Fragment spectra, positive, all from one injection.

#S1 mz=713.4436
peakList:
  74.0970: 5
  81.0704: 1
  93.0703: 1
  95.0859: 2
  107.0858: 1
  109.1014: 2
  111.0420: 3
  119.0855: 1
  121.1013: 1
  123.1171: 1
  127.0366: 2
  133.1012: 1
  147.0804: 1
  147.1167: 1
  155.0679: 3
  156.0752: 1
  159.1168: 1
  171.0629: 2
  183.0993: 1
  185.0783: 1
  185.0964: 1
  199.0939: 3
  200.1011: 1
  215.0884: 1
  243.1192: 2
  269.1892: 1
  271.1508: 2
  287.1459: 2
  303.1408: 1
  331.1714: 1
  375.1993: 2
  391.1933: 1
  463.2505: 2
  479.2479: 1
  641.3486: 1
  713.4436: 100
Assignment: The ion is C36H66NaO12+. Likely class: Benzene and substituted derivatives. This ion alone may not settle the call. (p = 0.97). Elutes at 9.0 min.
Annotated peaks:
  81.0704: C6H9+
  93.0703: C7H9+
  95.0859: C7H11+
  107.0858: C8H11+
  109.1014: C8H13+
  111.0420: C4H8NaO2+
  119.0855: C9H11+
  127.0366: C4H8NaO3+
  155.0679: C6H12NaO3+
  171.0629: C6H12NaO4+
  183.0993: C8H16NaO3+
  185.0783: C7H14NaO4+
  185.0964: C13H13O+
  199.0939: C8H16NaO4+
  215.0884: C8H16NaO5+
  287.1459: C12H24NaO6+
  375.1993: C16H32NaO8+
  391.1933: C16H32NaO9+
  479.2479: C20H40NaO11+
  713.4436: C36H66NaO12+ precursor

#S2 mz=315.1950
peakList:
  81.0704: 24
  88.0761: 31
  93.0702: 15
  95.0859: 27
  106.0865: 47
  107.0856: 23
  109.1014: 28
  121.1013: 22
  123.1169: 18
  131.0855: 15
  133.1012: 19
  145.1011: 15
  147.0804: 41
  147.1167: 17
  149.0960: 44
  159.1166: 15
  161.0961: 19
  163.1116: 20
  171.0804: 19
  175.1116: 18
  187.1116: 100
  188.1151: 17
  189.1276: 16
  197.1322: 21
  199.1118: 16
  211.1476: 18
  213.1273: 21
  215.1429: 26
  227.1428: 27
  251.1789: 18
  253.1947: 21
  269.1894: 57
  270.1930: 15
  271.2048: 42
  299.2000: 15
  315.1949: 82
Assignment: [M+H]+ of C20H26O3; a weak lead is CC(C)c1ccc2c(c1)C(=O)CC1C(C)(C(=O)O)CCCC21C or something close to it. (p = 0.54). Elutes at 9.0 min.
Candidates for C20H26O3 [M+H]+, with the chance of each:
  0.13 CC(C)c1ccc2c(c1)C(=O)CC1C(C)(C(=O)O)CCCC21C
  0.11 12-Oxograndiflorenic acid, C=C1CC23CCC4C(C)(C(=O)O)CCCC4(C)C2=CC(=O)C1C3
  0.10 CC(C)c1ccc2c(c1)C(=O)CC1C(C)(OC=O)CCCC21C
  0.05 CC(C)c1ccc2c(c1)C(=O)CC1(C)C(C(=O)O)CCCC21C
  0.61 something else
Annotated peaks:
  81.0704: C6H9+
  93.0702: C7H9+
  95.0859: C7H11+
  107.0856: C8H11+
  109.1014: C8H13+
  161.0961: C11H13O+
  163.1116: C11H15O+
  171.0804: C12H11O+
  175.1116: C12H15O+
  187.1116: C13H15O+
  189.1276: C13H17O+
  197.1322: C15H17+
  199.1118: C14H15O+
  211.1476: C16H19+
  213.1273: C15H17O+
  215.1429: C15H19O+
  227.1428: C16H19O+
  251.1789: C19H23+
  253.1947: C19H25+
  269.1894: C19H25O+
  315.1949: C20H27O3+ precursor

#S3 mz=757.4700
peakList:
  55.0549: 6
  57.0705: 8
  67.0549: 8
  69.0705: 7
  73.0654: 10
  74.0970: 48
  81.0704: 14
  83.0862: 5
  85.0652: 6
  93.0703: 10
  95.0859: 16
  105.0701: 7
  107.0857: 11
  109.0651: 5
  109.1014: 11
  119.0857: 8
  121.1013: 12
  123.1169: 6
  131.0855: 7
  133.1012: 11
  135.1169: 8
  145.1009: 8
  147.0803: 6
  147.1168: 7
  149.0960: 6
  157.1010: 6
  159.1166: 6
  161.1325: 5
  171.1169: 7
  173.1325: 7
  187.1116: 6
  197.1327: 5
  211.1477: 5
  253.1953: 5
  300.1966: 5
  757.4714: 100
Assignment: Small ions: 161.1325 C12H17+, 119.0857 C9H11+, 109.1014 C8H13+, 109.0651 C7H9O+, 107.0857 C8H11+, 105.0701 C8H9+, 95.0859 C7H11+, 93.0703 C7H9+, 85.0652 C5H9O+, 81.0704 C6H9+. Elutes at 9.0 min.

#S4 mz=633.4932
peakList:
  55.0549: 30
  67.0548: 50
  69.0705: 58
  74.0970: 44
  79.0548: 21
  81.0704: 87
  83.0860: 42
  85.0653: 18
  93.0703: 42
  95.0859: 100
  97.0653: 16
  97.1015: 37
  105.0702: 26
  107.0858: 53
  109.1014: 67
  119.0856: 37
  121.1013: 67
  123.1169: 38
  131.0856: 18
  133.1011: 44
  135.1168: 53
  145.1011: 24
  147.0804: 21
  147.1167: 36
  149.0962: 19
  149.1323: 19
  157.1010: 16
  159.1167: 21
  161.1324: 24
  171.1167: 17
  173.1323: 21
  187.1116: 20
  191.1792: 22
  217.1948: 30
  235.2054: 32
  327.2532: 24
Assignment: Small ions: 161.1324 C12H17+, 149.1323 C11H17+, 119.0856 C9H11+, 109.1014 C8H13+, 107.0858 C8H11+, 105.0702 C8H9+, 97.1015 C7H13+, 97.0653 C6H9O+, 95.0859 C7H11+, 93.0703 C7H9+, 85.0653 C5H9O+, 83.0860 C6H11+, 81.0704 C6H9+, 79.0548 C6H7+, 74.0970 C4H12N+. Elutes at 9.0 min.

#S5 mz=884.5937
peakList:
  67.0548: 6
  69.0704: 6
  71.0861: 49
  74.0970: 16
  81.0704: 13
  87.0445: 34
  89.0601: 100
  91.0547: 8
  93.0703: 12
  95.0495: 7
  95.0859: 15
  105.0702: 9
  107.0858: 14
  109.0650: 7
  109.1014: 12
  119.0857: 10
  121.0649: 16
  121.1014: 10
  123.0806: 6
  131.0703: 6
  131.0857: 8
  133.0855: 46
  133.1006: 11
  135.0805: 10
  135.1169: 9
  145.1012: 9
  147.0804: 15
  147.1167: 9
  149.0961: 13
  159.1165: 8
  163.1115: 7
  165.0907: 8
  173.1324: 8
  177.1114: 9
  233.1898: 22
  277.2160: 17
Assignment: Small ions: 163.1115 C11H15O+, 135.0805 C9H11O+, 131.0703 C6H11O3+, 123.0806 C8H11O+, 121.0649 C8H9O+, 119.0857 C9H11+, 109.1014 C8H13+, 109.0650 C7H9O+, 107.0858 C8H11+, 105.0702 C8H9+, 95.0859 C7H11+, 95.0495 C6H7O+, 93.0703 C7H9+, 91.0547 C7H7+, 89.0601 C4H9O2+, 87.0445 C4H7O2+, 81.0704 C6H9+, 69.0704 C5H9+. Possible markers: 89.0601 (polyethylene glycol unit). Elutes at 9.1 min.

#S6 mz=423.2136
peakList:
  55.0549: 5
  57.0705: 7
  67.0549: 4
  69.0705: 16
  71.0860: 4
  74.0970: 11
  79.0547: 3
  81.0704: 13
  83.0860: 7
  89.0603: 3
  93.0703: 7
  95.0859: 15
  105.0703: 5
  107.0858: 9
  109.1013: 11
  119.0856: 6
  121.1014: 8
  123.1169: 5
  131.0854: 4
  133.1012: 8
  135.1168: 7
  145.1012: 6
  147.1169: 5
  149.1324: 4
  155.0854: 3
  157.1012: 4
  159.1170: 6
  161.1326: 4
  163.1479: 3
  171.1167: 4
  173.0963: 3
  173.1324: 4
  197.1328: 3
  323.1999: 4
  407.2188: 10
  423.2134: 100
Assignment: C24H32NaO5+; most likely C24H32O5 as [M+Na]+. No structure assigned. This ion alone may not settle the call. (p = 0.81). Elutes at 9.0 min.
Annotated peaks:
  55.0549: C4H7+
  57.0705: C4H9+
  67.0549: C5H7+
  69.0705: C5H9+
  71.0860: C5H11+
  79.0547: C6H7+
  81.0704: C6H9+
  83.0860: C6H11+
  93.0703: C7H9+
  95.0859: C7H11+
  105.0703: C8H9+
  107.0858: C8H11+
  109.1013: C8H13+
  119.0856: C9H11+
  149.1324: C11H17+
  155.0854: C12H11+
  161.1326: C12H17+
  163.1479: C12H19+
  173.0963: C12H13O+
  197.1328: C15H17+
  423.2134: C24H32NaO5+ precursor

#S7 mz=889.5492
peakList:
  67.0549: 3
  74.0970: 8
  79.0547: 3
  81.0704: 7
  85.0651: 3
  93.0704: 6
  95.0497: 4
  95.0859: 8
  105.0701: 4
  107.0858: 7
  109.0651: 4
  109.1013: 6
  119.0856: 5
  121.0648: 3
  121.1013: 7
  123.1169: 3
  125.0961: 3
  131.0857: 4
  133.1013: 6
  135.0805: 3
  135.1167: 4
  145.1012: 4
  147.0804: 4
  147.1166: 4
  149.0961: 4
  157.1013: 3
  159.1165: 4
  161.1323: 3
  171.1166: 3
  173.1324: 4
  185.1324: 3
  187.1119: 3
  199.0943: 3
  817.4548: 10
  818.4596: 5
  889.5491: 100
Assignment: Small ions: 161.1323 C12H17+, 135.0805 C9H11O+, 125.0961 C8H13O+, 121.0648 C8H9O+, 119.0856 C9H11+, 109.1013 C8H13+, 109.0651 C7H9O+, 107.0858 C8H11+, 105.0701 C8H9+, 95.0859 C7H11+, 95.0497 C6H7O+, 93.0704 C7H9+, 85.0651 C5H9O+, 81.0704 C6H9+, 79.0547 C6H7+. Elutes at 9.0 min.

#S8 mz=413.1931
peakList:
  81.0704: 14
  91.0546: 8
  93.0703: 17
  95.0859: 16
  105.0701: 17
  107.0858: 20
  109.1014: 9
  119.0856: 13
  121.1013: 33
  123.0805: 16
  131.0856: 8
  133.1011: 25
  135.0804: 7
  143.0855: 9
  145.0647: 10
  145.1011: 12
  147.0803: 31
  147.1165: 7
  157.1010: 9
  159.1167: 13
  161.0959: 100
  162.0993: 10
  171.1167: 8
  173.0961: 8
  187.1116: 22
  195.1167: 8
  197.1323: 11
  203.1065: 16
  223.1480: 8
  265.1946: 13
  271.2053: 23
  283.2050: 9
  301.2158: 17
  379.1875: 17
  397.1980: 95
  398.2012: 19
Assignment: C22H30NaO6+; most likely C22H30O6 as [M+Na]+. No structure assigned. This scan alone may not settle the call. (p = 0.77). Elutes at 9.0 min.
Annotated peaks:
  81.0704: C6H9+
  91.0546: C7H7+
  93.0703: C7H9+
  95.0859: C7H11+
  105.0701: C8H9+
  107.0858: C8H11+
  109.1014: C8H13+
  119.0856: C9H11+
  123.0805: C8H11O+
  135.0804: C9H11O+
  143.0855: C11H11+
  145.0647: C10H9O+
  161.0959: C11H13O+
  173.0961: C12H13O+
  187.1116: C13H15O+
  195.1167: C15H15+
  197.1323: C15H17+
  203.1065: C13H15O2+
  223.1480: C17H19+
  265.1946: C20H25+
  271.2053: C19H27O+
  301.2158: C20H29O2+

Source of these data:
Source given for the study: environmental samples
Mass spectrometer: Q Exactive HF
Preparation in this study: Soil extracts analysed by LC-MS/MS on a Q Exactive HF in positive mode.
Setting: forest
Method: positive mode LC-MS/MS, Q Exactive HF
Material: forest soil
Title: Tuebingen Forest Soil Meta-Metabolome
Accession: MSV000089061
